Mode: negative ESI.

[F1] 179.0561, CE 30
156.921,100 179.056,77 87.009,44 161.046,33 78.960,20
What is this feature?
Composition C6H11O6-; not identified further. The spectrum may be mixed. Observed at 541 s.

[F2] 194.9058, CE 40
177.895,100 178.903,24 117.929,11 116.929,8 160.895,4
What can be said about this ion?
Likely inorganic or metal-containing ion. (p = 0.80). Observed at 541 s.

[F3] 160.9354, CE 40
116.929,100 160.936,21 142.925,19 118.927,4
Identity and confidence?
Likely inorganic or metal-containing ion. (p = 0.80). Observed at 542 s.

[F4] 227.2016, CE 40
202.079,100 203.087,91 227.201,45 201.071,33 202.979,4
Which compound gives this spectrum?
Composition C14H27O2-; not identified further. Some main peaks are unassigned, so the spectrum may be mixed. Observed at 543 s.

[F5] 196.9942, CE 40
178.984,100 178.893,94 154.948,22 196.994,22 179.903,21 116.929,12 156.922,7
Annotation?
Likely inorganic or metal-containing ion. (p = 0.80) The spectrum may be mixed. Observed at 543 s.

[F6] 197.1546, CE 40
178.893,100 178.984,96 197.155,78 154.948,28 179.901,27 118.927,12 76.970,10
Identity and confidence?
Ion formula probably C12H21O2-. The spectrum may be mixed. Observed at 544 s.

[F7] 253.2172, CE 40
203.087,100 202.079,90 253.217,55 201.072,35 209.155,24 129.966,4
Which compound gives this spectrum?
Likely formula C16H30O2 ([M-H]-, ion C16H29O2-). Some main peaks are unassigned, so the spectrum may be mixed. The spectrum may be mixed. Observed at 544 s.

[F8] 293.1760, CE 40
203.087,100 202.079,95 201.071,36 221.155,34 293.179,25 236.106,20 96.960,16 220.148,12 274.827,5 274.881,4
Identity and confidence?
Ion formula probably C17H25O4-. Some main peaks are unassigned, so the spectrum may be mixed. Observed at 544 s.

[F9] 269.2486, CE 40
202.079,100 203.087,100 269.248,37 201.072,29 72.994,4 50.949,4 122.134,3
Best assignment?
Ion formula probably C17H33O2-. Some main peaks are unassigned, so the spectrum may be mixed. Observed at 544 s.

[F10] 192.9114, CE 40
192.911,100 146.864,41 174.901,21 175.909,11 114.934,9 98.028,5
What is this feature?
Likely inorganic or metal-containing ion. (p = 0.80). Observed at 544 s.

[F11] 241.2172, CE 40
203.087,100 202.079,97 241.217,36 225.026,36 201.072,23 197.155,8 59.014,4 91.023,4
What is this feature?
Composition C15H29O2-; not identified further. Some main peaks are unassigned, so the spectrum may be mixed. The spectrum may be mixed. Observed at 544 s.

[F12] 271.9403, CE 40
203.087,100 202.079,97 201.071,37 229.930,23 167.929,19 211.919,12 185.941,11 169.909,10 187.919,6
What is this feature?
Precursor loses C2H2O to 229.930, C2H4O2 to 211.919, C3H2O3 to 185.941. Observed at 545 s.

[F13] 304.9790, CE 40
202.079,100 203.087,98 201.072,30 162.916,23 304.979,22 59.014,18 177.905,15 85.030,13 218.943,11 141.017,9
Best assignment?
Unknown. Observed at 545 s.

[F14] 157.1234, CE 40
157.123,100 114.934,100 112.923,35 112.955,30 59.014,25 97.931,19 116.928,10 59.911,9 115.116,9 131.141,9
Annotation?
Likely formula C9H18O2 ([M-H]-, ion C9H17O2-). The spectrum may be mixed. Observed at 546 s.

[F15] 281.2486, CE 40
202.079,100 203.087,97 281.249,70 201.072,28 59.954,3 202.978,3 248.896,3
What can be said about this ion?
Composition C18H33O2-; not identified further. Some main peaks are unassigned, so the spectrum may be mixed. Observed at 546 s.

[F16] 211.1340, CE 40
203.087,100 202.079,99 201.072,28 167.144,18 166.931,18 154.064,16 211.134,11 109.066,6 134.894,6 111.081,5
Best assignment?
Likely formula C12H20O3 ([M-H]-, ion C12H19O3-). Some main peaks are unassigned, so the spectrum may be mixed. Observed at 546 s.

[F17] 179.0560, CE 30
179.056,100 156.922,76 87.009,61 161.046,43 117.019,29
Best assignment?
Likely formula C6H12O6 ([M-H]-, ion C6H11O6-). (p = 0.85) The spectrum may be mixed. Observed at 546 s.
Assigned peaks: 87.009 C3H3O3- (C3H8O3 lost); 117.019 C4H5O4- (C2H6O2 lost); 161.046 C6H9O5- (H2O lost); 179.056 C6H11O6- precursor

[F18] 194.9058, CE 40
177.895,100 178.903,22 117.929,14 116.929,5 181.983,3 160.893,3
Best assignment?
Likely inorganic or metal-containing ion. (p = 0.80). Observed at 547 s.

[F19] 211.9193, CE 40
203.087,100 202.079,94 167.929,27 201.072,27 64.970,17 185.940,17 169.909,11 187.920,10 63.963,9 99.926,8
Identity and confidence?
Likely inorganic or metal-containing ion. (p = 0.80) The spectrum may be mixed. Observed at 547 s.

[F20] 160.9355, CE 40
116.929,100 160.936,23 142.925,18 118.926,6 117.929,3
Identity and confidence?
Likely inorganic or metal-containing ion. (p = 0.80). Observed at 547 s.

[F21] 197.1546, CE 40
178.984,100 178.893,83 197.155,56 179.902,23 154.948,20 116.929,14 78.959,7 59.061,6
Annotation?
Ion formula probably C12H21O2-. The spectrum may be mixed. Observed at 549 s.

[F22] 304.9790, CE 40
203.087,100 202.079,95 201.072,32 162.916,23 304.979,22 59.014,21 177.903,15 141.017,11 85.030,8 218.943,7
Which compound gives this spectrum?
No confident match or formula. Observed at 551 s.

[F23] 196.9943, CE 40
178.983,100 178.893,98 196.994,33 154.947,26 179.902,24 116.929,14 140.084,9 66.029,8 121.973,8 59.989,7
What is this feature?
Likely inorganic or metal-containing ion. (p = 0.80) The spectrum may be mixed. Observed at 551 s.

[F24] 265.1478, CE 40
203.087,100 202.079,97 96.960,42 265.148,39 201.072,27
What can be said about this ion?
Composition C12H25O4S-; not identified further. Some main peaks are unassigned, so the spectrum may be mixed. Observed at 551 s.

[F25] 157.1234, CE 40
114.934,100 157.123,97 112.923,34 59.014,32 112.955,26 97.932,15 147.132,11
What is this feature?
Likely formula C9H18O2 ([M-H]-, ion C9H17O2-). The spectrum may be mixed. Observed at 551 s.

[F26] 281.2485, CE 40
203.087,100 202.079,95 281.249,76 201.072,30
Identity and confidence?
Composition C18H33O2-; not identified further. Some main peaks are unassigned, so the spectrum may be mixed. Observed at 552 s.

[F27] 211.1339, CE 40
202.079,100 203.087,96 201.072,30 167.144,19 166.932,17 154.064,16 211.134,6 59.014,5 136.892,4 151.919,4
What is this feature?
Likely formula C12H20O3 ([M-H]-, ion C12H19O3-). Some main peaks are unassigned, so the spectrum may be mixed. Observed at 552 s.

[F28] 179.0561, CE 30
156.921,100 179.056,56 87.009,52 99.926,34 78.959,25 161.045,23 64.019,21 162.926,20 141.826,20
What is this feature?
Composition C6H11O6-; not identified further. The spectrum may be mixed. Observed at 552 s.

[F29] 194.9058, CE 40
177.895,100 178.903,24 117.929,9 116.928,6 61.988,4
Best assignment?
Likely inorganic or metal-containing ion. (p = 0.80). Observed at 552 s.

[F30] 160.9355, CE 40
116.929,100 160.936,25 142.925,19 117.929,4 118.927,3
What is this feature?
Likely inorganic or metal-containing ion. (p = 0.80). Observed at 553 s.

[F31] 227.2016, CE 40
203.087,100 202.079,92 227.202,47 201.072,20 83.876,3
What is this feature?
Composition C14H27O2-; not identified further. Some main peaks are unassigned, so the spectrum may be mixed. Observed at 554 s.

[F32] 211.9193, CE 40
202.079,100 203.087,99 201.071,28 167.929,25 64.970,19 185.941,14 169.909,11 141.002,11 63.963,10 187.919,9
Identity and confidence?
Likely inorganic or metal-containing ion. (p = 0.80) The spectrum may be mixed. Observed at 554 s.

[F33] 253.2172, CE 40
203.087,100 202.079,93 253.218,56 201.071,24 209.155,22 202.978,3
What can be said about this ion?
Likely formula C16H30O2 ([M-H]-, ion C16H29O2-). Some main peaks are unassigned, so the spectrum may be mixed. Observed at 555 s.

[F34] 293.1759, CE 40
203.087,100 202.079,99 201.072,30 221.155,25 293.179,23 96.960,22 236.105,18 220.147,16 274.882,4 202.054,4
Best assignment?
Ion formula probably C17H25O4-. Some main peaks are unassigned, so the spectrum may be mixed. Observed at 555 s.

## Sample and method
MS platform: Thermo Orbitrap Exploris 120
Run type: pooled QC
Sample: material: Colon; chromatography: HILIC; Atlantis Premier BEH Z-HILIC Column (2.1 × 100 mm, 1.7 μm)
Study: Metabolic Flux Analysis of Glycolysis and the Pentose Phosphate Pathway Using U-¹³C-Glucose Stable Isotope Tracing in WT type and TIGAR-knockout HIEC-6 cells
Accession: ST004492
